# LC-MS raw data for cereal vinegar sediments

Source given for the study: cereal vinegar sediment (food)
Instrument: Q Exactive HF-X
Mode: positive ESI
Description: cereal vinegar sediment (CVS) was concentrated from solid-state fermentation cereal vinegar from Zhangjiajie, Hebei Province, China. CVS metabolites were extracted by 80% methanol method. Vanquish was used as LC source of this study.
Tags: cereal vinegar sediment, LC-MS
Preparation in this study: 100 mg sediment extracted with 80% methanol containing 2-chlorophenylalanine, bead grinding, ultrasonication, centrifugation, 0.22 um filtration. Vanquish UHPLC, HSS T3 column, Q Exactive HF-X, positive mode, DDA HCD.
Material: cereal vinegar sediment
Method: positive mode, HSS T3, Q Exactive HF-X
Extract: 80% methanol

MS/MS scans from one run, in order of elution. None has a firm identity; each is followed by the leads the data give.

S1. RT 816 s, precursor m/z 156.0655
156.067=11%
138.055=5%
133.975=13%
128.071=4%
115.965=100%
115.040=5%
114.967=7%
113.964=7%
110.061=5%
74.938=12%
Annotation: Best ion formula, uncertain: C7H10NO3+. The call may need more than this one scan. Some main peaks are unassigned, so the spectrum may be mixed.

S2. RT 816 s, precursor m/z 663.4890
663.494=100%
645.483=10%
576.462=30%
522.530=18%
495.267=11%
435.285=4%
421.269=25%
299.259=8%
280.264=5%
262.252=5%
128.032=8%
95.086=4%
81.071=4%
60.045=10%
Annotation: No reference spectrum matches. No confident formula. Mass differences fit H2O to 645.483. Fragments with one fitting formula: 95.086 C7H11+, 81.071 C6H9+, 60.045 C2H6NO+.

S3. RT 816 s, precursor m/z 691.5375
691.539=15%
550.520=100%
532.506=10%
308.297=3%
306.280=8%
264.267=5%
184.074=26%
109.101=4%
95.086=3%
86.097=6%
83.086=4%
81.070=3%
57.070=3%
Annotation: Best ion formula, uncertain: C37H76N2O7P+.
Assigned peaks: 691.539 = precursor | 550.520 = C35H68NO3+ loss of C2H8NO4P | 306.280 = C20H36NO+ | 184.074 = C5H15NO4P+ | 109.101 = C8H13+ | 86.097 = C5H12N+

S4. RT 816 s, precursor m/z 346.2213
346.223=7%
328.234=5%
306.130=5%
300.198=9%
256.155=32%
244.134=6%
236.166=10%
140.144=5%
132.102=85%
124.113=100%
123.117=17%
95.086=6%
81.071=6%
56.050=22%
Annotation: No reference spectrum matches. Ranked ion formulas (unconfirmed): C17H32NO6+ (score 0.45, explains 80%). Fragments with one fitting formula: 140.144 C9H18N+, 132.102 C6H14NO2+, 124.113 C8H14N+, 123.117 C9H15+, 95.086 C7H11+, 81.071 C6H9+, 56.050 C3H6N+.

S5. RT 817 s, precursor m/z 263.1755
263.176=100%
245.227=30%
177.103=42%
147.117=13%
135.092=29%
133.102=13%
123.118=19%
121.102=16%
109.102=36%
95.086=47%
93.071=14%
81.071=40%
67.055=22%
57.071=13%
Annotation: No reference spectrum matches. Ranked ion formulas (unconfirmed): C15H23N2O2+ (score 0.54, explains 94%). Assuming C15H23N2O2+: fragment formulas: 177.103 C10H13N2O+, 147.117 C11H15+, 135.092 C8H11N2+, 133.102 C10H13+, 123.118 C9H15+, 121.102 C9H13+, 109.102 C8H13+, 95.086 C7H11+, 93.071 C7H9+, 81.071 C6H9+, 67.055 C5H7+, 57.071 C4H9+.

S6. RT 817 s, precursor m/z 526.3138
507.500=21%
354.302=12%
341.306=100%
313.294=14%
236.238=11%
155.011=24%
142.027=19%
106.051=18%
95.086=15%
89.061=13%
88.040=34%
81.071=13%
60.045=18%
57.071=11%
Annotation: Probably LPS 18:0, C24H48NO9P, as [M+H]+.
Assigned peaks: 354.302 = C21H40NO3+ loss of C3H9O6P | 341.306 = C21H41O3+ loss of C3H8NO6P | 236.238 = C16H30N+ | 155.011 = C3H8O5P+ | 142.027 = C2H9NO4P+ | 106.051 = C3H8NO3+ | 95.086 = C7H11+ | 89.061 = C4H9O2+ | 88.040 = C3H6NO2+ | 81.071 = C6H9+ | 60.045 = C2H6NO+ | 57.071 = C4H9+

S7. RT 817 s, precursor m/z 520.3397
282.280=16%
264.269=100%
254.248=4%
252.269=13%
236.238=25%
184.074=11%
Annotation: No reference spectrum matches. Ranked ion formulas (unconfirmed): C26H51NO7P+ (score 0.81, explains 97%). If right, neutral C26H50NO7P, [M+H]+. Assuming C26H51NO7P+: fragment formulas: 282.280 C18H36NO+, 264.269 C18H34N+, 254.248 C16H32NO+, 252.269 C17H34N+, 236.238 C16H30N+, 184.074 C5H15NO4P+.

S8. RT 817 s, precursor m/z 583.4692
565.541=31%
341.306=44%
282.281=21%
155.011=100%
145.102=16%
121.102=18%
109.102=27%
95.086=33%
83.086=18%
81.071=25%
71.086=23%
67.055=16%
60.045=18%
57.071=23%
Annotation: Best ion formula, uncertain: C36H64NaO4+.
Assigned peaks: 341.306 = C21H41O3+ | 145.102 = C11H13+ | 121.102 = C9H13+ | 109.102 = C8H13+ | 95.086 = C7H11+ | 83.086 = C6H11+ | 81.071 = C6H9+ | 71.086 = C5H11+ | 67.055 = C5H7+ | 57.071 = C4H9+

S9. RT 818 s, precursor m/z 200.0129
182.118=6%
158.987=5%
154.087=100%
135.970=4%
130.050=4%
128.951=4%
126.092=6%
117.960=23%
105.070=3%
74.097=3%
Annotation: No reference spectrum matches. No confident formula.

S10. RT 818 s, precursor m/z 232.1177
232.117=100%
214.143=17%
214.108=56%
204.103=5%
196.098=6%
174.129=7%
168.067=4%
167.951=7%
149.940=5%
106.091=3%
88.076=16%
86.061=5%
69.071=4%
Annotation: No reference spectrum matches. No confident formula. Mass differences fit H2O to 214.108, 2 H2O to 196.098. Fragments with one fitting formula: 174.129 C12H16N+, 88.076 C4H10NO+, 86.061 C4H8NO+, 69.071 C5H9+.

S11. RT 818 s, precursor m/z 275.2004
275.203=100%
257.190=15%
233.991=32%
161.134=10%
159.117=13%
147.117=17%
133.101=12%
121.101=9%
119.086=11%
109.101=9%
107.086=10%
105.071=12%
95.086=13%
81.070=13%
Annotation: Ion formula C18H27O2+; adduct and structure open.
Assigned peaks: 275.203 = precursor | 161.134 = C12H17+ loss of C6H10O2 | 159.117 = C12H15+ loss of C6H12O2 | 147.117 = C11H15+ loss of C7H12O2 | 133.101 = C10H13+ loss of C8H14O2 | 121.101 = C9H13+ loss of C9H14O2 | 119.086 = C9H11+ loss of C9H16O2 | 109.101 = C8H13+ loss of C10H14O2 | 107.086 = C8H11+ loss of C10H16O2 | 105.071 = C8H9+ loss of C10H18O2 | 95.086 = C7H11+ loss of C11H16O2 | 81.070 = C6H9+ loss of C12H18O2

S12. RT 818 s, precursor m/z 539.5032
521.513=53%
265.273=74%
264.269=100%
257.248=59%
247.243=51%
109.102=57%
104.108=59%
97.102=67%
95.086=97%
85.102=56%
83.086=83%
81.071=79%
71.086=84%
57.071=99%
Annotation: Ion formula C34H67O4+; adduct and structure open.
Assigned peaks: 247.243 = C18H31+ | 109.102 = C8H13+ | 97.102 = C7H13+ | 95.086 = C7H11+ | 85.102 = C6H13+ | 83.086 = C6H11+ | 81.071 = C6H9+ | 71.086 = C5H11+ | 57.071 = C4H9+

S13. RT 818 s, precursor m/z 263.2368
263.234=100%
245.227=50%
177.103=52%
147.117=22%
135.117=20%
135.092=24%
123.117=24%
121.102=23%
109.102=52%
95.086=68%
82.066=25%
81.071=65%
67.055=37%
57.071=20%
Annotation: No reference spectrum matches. No confident formula. Mass differences fit H2O to 245.227. Fragments with one fitting formula: 147.117 C11H15+, 135.117 C10H15+, 123.117 C9H15+, 121.102 C9H13+, 109.102 C8H13+, 95.086 C7H11+, 81.071 C6H9+, 67.055 C5H7+.

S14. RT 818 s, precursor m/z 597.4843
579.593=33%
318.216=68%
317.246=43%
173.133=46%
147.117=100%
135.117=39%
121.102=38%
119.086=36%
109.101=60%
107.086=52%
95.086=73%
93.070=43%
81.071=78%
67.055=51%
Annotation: Ion C37H66NaO4+, likely [M+Na]+ of C37H66O4; structure open. This scan alone may not settle the call.
Possible structures for C37H66O4 [M+Na]+ (probability): CCC=CCC=CCC=CCCCCCCCC(=O)OC(CCCCCCCCCC)CCCCCCCC(=O)O (12%) | 8-[(Z)-nonadec-9-enoyl]oxyoctadeca-9,12-dienoic acid, CCCCCC=CCC=CC(CCCCCCC(=O)O)OC(=O)CCCCCCCC=CCCCCCCCCC (5%) | other (83%)
Assigned peaks: 317.246 = C19H34NaO2+ | 173.133 = C13H17+ | 147.117 = C11H15+ | 135.117 = C10H15+ | 121.102 = C9H13+ | 119.086 = C9H11+ | 109.101 = C8H13+ | 107.086 = C8H11+ | 95.086 = C7H11+ | 93.070 = C7H9+ | 81.071 = C6H9+ | 67.055 = C5H7+

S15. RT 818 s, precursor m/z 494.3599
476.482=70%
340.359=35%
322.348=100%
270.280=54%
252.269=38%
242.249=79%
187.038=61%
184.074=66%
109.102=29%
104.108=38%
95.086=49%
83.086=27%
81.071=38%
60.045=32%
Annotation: Tentatively the lipid LPE O-20:1 (C25H52NO6P, [M+H]+). This scan alone may not settle the call.
Assigned peaks: 340.359 = C22H46NO+ loss of C3H7O5P | 322.348 = C22H44N+ loss of C3H9O6P | 270.280 = C17H36NO+ | 252.269 = C17H34N+ | 242.249 = C15H32NO+ | 187.038 = C4H12O6P+ | 184.074 = C5H15NO4P+ | 109.102 = C8H13+ | 104.108 = C5H14NO+ | 95.086 = C7H11+ | 83.086 = C6H11+ | 81.071 = C6H9+ | 60.045 = C2H6NO+

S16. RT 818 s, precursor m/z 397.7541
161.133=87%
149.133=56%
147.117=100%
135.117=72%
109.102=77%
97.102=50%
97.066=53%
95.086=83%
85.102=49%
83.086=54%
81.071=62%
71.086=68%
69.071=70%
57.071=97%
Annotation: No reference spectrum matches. No confident formula. Fragments with one fitting formula: 161.133 C12H17+, 149.133 C11H17+, 147.117 C11H15+, 135.117 C10H15+, 109.102 C8H13+, 97.102 C7H13+, 97.066 C6H9O+, 95.086 C7H11+, 85.102 C6H13+, 83.086 C6H11+, 81.071 C6H9+, 71.086 C5H11+, 69.071 C5H9+, 57.071 C4H9+.

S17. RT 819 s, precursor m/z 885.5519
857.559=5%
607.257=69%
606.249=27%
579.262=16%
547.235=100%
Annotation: [M+H]+ of C55H72N4O6; a weak lead is Pheophytin-b, C=Cc1c(C)c2cc3nc(c4c5[nH]c(cc6nc(cc1[nH]2)C(C=O)=C6CC)c(C)c5C(=O)C4C(=O)OC)C(CCC(=O)OCC=C(C)CCCC(C)CCCC(C)CCCC(C)C)C3C or something close to it. Likely class: Tetrapyrroles and derivatives.
Possible structures for C55H72N4O6 [M+H]+ (probability): Pheophytin-b, C=Cc1c(C)c2cc3nc(c4c5[nH]c(cc6nc(cc1[nH]2)C(C=O)=C6CC)c(C)c5C(=O)C4C(=O)OC)C(CCC(=O)OCC=C(C)CCCC(C)CCCC(C)CCCC(C)C)C3C (67%) | other (33%)
Assigned peaks: 857.559 = C54H73N4O5+ loss of CO | 607.257 = C35H35N4O6+ | 606.249 = C35H34N4O6+• | 579.262 = C34H35N4O5+ | 547.235 = C33H31N4O4+

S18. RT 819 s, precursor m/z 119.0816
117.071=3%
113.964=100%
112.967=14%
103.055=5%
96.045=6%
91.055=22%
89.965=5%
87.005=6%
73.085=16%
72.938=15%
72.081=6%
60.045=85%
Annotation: Best ion formula, uncertain: C4H11N2O2+. Some main peaks are unassigned, so the spectrum may be mixed.

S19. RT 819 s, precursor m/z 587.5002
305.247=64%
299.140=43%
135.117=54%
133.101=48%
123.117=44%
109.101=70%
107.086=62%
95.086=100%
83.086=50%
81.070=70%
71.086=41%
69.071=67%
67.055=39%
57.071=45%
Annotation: Best ion formula, uncertain: C36H68NaO4+.
Assigned peaks: 305.247 = C18H34NaO2+ | 135.117 = C10H15+ | 133.101 = C10H13+ | 123.117 = C9H15+ | 109.101 = C8H13+ | 107.086 = C8H11+ | 95.086 = C7H11+ | 83.086 = C6H11+ | 81.070 = C6H9+ | 71.086 = C5H11+ | 69.071 = C5H9+ | 67.055 = C5H7+ | 57.071 = C4H9+

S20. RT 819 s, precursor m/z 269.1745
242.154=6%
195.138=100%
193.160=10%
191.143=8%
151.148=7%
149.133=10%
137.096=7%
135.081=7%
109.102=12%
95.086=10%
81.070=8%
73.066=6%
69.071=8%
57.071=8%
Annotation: Ion C15H25O4+, likely [M+H]+ of C15H24O4; structure open.
Assigned peaks: 195.138 = C12H19O2+ loss of C3H6O2 | 193.160 = C13H21O+ loss of C2H4O3 | 191.143 = C13H19O+ loss of C2H6O3 | 151.148 = C11H19+ loss of C4H6O4 | 149.133 = C11H17+ loss of C4H8O4 | 137.096 = C9H13O+ loss of C6H12O3 | 135.081 = C9H11O+ loss of C6H14O3 | 109.102 = C8H13+ loss of C7H12O4 | 95.086 = C7H11+ loss of C8H14O4 | 81.070 = C6H9+ loss of C9H16O4 | 73.066 = C4H9O+ loss of C11H16O3 | 69.071 = C5H9+ | 57.071 = C4H9+

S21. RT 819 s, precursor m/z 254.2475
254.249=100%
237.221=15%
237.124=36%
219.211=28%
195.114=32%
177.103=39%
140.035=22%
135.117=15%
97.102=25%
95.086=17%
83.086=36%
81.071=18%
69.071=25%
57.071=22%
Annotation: Ion formula C16H32NO+; adduct and structure open.
Assigned peaks: 254.249 = precursor | 219.211 = C16H27+ loss of H2O + NH3 | 135.117 = C10H15+ loss of C6H17NO | 97.102 = C7H13+ loss of C9H19NO | 95.086 = C7H11+ loss of C9H21NO | 83.086 = C6H11+ loss of C10H21NO | 81.071 = C6H9+ loss of C10H23NO | 69.071 = C5H9+ loss of C11H23NO | 57.071 = C4H9+ loss of C12H23NO

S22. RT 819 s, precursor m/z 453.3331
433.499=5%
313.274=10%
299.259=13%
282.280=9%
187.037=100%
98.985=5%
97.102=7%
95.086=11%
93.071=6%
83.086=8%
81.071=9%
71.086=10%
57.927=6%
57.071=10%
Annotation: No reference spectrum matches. Ranked ion formulas (unconfirmed): C23H50O6P+ (score 0.54, explains 68%). If right, neutral C23H49O6P, [M+H]+. Assuming C23H50O6P+: main product ions: 299.259 C18H35O3+, 187.037 C4H12O6P+, 98.985 H4O4P+, 97.102 C7H13+, 95.086 C7H11+, 93.071 C7H9+, 83.086 C6H11+, 81.071 C6H9+, 71.086 C5H11+, 57.071 C4H9+.

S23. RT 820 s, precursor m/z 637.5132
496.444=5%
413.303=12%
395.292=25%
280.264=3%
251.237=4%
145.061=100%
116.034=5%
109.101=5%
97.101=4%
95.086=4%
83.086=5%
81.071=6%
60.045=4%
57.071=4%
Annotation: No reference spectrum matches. Ranked ion formulas (unconfirmed): C37H69N2O6+ (score 0.19, explains 85%). Fragments with one fitting formula: 145.061 C5H9N2O3+, 83.086 C6H11+, 81.071 C6H9+.

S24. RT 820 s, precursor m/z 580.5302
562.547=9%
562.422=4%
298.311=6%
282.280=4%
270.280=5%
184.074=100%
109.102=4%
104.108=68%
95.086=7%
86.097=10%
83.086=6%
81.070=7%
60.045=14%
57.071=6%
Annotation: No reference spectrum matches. No confident formula. Fragments with one fitting formula: 104.108 C5H14NO+, 95.086 C7H11+, 86.097 C5H12N+, 83.086 C6H11+, 81.070 C6H9+, 60.045 C2H6NO+. Possible markers: 104.108 (choline).

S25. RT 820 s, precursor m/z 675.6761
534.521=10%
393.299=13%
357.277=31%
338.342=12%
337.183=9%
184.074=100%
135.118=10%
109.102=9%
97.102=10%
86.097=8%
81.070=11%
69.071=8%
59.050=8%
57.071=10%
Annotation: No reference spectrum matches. No confident formula. Fragments with one fitting formula: 135.118 C10H15+, 109.102 C8H13+, 97.102 C7H13+, 86.097 C5H12N+, 81.070 C6H9+, 59.050 C3H7O+, 57.071 C4H9+.

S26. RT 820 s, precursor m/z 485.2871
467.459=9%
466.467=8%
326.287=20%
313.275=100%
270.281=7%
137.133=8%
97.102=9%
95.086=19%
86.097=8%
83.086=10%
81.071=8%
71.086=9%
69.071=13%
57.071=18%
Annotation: Tentatively the lipid LPG 16:0 (C22H45O9P, [M+H]+).
Assigned peaks: 313.275 = C19H37O3+ loss of C3H9O6P | 137.133 = C10H17+ | 97.102 = C7H13+ | 95.086 = C7H11+ | 83.086 = C6H11+ | 81.071 = C6H9+ | 71.086 = C5H11+ | 69.071 = C5H9+ | 57.071 = C4H9+

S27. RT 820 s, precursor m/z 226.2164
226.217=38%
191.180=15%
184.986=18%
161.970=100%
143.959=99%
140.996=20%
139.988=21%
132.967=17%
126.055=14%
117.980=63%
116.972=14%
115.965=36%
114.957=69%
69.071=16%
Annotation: Best ion formula, uncertain: C14H28NO+. Some main peaks are unassigned, so the spectrum may be mixed.

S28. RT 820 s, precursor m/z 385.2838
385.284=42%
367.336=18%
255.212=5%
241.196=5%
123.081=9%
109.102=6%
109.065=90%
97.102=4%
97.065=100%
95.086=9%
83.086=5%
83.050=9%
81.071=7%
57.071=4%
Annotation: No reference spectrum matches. Ranked ion formulas (unconfirmed): C24H37N2O2+ (score 0.35, explains 93%). Fragments with one fitting formula: 123.081 C8H11O+, 109.102 C8H13+, 109.065 C7H9O+, 97.065 C6H9O+, 95.086 C7H11+, 83.086 C6H11+, 83.050 C5H7O+, 81.071 C6H9+.

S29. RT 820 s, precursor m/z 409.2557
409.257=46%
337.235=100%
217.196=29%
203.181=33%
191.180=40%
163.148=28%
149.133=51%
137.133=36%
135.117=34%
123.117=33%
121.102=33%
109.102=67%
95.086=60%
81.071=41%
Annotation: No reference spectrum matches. Ranked ion formulas (unconfirmed): C21H36F3O4+ (score 0.19, explains 88%); C21H38NaO6+ (score 0.11, explains 88%). Fragments with one fitting formula: 149.133 C11H17+, 137.133 C10H17+, 135.117 C10H15+, 123.117 C9H15+, 121.102 C9H13+, 109.102 C8H13+, 95.086 C7H11+, 81.071 C6H9+.
